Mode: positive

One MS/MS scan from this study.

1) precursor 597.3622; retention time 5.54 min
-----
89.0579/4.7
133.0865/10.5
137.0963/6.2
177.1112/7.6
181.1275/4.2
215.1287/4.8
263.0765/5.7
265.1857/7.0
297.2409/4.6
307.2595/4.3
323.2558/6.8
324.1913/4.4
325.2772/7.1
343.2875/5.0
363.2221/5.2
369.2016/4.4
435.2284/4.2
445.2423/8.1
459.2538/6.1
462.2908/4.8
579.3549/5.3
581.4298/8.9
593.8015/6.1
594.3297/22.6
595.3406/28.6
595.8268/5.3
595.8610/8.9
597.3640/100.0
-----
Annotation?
Ion formula probably C32H53O10+. This spectrum alone may not be enough to confirm it.
